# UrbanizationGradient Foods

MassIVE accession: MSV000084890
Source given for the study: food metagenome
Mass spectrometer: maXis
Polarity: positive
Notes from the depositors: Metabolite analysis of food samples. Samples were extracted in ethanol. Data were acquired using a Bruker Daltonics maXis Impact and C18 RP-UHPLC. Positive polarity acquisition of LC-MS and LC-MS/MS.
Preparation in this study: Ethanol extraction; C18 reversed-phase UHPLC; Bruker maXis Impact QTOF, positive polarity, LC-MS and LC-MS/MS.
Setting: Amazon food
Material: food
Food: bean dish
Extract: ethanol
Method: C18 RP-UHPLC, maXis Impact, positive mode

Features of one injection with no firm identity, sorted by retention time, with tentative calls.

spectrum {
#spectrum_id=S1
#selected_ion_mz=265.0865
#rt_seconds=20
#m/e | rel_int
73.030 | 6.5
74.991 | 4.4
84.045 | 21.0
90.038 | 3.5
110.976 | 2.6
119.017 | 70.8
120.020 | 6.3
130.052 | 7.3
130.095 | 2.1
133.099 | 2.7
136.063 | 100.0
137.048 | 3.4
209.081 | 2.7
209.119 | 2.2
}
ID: [M+H]+ of C9H16N2O5S; best candidate, uncertain: Glutamyl-S-methylcysteine, CSCC(NC(=O)CCC(N)C(=O)O)C(=O)O. Confidence 0.68.
Annotated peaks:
  m/z 136.063 C4H10NO4+ (C5H7NOS lost)
  m/z 130.052 C5H8NO3+ (C4H9NO2S lost)
  m/z 119.017 C4H7O2S+ (C5H10N2O3 lost)
  m/z 84.045 C4H6NO+ (C5H11NO4S lost)
  m/z 74.991 C2H3OS+ (C7H14N2O4 lost)
  m/z 73.030 C3H5O2+ (C6H12N2O3S lost)
Possible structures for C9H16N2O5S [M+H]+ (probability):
  Glutamyl-S-methylcysteine, CSCC(NC(=O)CCC(N)C(=O)O)C(=O)O (0.68)
  not listed (0.32)

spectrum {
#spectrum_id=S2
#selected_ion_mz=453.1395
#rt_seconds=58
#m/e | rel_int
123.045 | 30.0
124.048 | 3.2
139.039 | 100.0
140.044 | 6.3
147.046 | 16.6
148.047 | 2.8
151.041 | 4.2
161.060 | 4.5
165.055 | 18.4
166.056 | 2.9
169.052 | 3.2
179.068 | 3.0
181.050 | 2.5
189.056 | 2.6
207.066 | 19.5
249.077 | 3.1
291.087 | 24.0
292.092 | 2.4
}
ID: [M+H]+ of C21H24O11; a weak lead is Catechin 7-O-glucopyranoside, OCC1OC(Oc2cc(O)c3c(c2)OC(c2ccc(O)c(O)c2)C(O)C3)C(O)C(O)C1O or something close to it. Confidence 0.53.
Annotated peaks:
  m/z 291.087 C15H15O6+ (C6H10O5 lost)
  m/z 207.066 C11H11O4+
  m/z 165.055 C9H9O3+
  m/z 161.060 C10H9O2+
  m/z 151.041 C8H7O3+
  m/z 147.046 C9H7O2+
  m/z 139.039 C7H7O3+
Possible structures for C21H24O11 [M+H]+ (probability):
  Catechin 7-O-glucopyranoside, OCC1OC(Oc2cc(O)c3c(c2)OC(c2ccc(O)c(O)c2)C(O)C3)C(O)C(O)C1O (0.31)
  Catechin-5-O-glucoside, OCC1OC(Oc2cc(O)cc3c2CC(O)C(c2ccc(O)c(O)c2)O3)C(O)C(O)C1O (0.17)
  Catechin 4'-O-glucopyranoside, OCC1OC(Oc2ccc(C3Oc4cc(O)cc(O)c4CC3O)cc2O)C(O)C(O)C1O (0.07)
  Catechin 3'-glucoside, OCC1OC(Oc2cc(C3Oc4cc(O)cc(O)c4CC3O)ccc2O)C(O)C(O)C1O (0.05)
  not listed (0.40)

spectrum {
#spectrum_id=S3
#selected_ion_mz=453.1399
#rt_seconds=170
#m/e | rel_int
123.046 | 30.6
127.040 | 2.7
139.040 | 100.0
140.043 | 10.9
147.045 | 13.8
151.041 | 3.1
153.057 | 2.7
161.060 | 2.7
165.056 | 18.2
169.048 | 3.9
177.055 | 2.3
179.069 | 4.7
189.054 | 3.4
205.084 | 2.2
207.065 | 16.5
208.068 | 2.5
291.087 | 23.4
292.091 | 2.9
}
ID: [M+H]+ of C21H24O11; a weak lead is Catechin 7-O-glucopyranoside, OCC1OC(Oc2cc(O)c3c(c2)OC(c2ccc(O)c(O)c2)C(O)C3)C(O)C(O)C1O or something close to it. Confidence 0.53.
Annotated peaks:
  m/z 291.087 C15H15O6+ (C6H10O5 lost)
  m/z 207.065 C11H11O4+
  m/z 165.056 C9H9O3+
  m/z 147.045 C9H7O2+
  m/z 139.040 C7H7O3+
Possible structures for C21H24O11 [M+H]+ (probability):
  Catechin 7-O-glucopyranoside, OCC1OC(Oc2cc(O)c3c(c2)OC(c2ccc(O)c(O)c2)C(O)C3)C(O)C(O)C1O (0.31)
  Catechin-5-O-glucoside, OCC1OC(Oc2cc(O)cc3c2CC(O)C(c2ccc(O)c(O)c2)O3)C(O)C(O)C1O (0.17)
  Catechin 4'-O-glucopyranoside, OCC1OC(Oc2ccc(C3Oc4cc(O)cc(O)c4CC3O)cc2O)C(O)C(O)C1O (0.07)
  Catechin 3'-glucoside, OCC1OC(Oc2cc(C3Oc4cc(O)cc(O)c4CC3O)ccc2O)C(O)C(O)C1O (0.05)
  not listed (0.40)

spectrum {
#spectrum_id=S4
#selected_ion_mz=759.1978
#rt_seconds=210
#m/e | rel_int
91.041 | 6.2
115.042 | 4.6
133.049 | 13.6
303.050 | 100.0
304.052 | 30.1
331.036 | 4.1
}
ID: [M+H]+ of C32H38O21; a weak lead is O=c1c(OC2OC(CO)C(O)C(O)C2OC2OCC(O)C(O)C2O)c(-c2ccc(O)c(O)c2)oc2cc(OC3OC(CO)C(O)C(O)C3O)cc(O)c12 or something close to it. Confidence 0.52.
Annotated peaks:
  m/z 303.050 C15H11O7+
  m/z 133.049 C5H9O4+
Possible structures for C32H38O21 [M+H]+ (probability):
  O=c1c(OC2OC(CO)C(O)C(O)C2OC2OCC(O)C(OC3OC(CO)C(O)C(O)C3O)C2O)c(-c2ccc(O)c(O)c2)oc2cc(O)cc(O)c12 (0.07)
  O=c1c(OC2OC(CO)C(O)C(O)C2OC2OCC(O)C(O)C2O)c(-c2ccc(O)c(O)c2)oc2cc(OC3OC(CO)C(O)C(O)C3O)cc(O)c12 (0.04)
  not listed (0.89)

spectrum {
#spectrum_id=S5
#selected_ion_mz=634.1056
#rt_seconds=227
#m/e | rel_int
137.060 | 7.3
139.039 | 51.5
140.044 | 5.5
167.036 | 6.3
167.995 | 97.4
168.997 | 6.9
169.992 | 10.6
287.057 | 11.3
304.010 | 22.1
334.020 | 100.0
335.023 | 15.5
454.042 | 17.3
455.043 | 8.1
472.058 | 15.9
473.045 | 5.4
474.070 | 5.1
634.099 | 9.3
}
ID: Mass differences fit C6H10O5 to 472.058, C6H12O6 to 454.042. Tentative formulas, best first: C19H30N3O17P2+ 0.38. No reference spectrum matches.

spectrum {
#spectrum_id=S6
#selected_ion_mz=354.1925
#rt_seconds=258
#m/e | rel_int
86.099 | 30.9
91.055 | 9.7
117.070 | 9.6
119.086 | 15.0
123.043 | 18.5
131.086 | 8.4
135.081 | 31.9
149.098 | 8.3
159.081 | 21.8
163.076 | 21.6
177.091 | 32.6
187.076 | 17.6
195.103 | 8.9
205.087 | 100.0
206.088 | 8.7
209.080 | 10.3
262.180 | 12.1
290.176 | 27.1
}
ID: Ion C18H28NO6+, likely [M+H]+ of C18H27NO6; structure open. Confidence 0.87.
Annotated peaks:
  m/z 290.176 C17H24NO3+ (CH2O2 + H2O lost)
  m/z 205.087 C12H13O3+ (C6H15NO3 lost)
  m/z 187.076 C12H11O2+ (C6H17NO4 lost)
  m/z 177.091 C11H13O2+ (C7H15NO4 lost)
  m/z 163.076 C10H11O2+ (C8H17NO4 lost)
  m/z 159.081 C11H11O+ (C7H17NO5 lost)
  m/z 149.098 C10H13O+
  m/z 135.081 C9H11O+
  m/z 131.086 C10H11+
  m/z 119.086 C9H11+
  m/z 117.070 C9H9+
  m/z 91.055 C7H7+

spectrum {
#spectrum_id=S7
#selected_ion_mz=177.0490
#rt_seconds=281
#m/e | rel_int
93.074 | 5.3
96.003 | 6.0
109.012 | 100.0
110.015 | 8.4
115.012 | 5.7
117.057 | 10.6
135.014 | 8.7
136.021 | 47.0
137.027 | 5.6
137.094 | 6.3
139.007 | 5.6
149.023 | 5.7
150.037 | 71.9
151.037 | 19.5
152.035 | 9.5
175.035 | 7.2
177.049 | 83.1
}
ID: Ion formula probably C9H9N2S+. May be an in-source fragment.

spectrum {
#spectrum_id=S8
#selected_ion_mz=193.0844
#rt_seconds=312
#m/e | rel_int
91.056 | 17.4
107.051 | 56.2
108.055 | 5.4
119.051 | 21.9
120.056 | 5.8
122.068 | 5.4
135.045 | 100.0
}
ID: No confident formula. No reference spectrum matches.
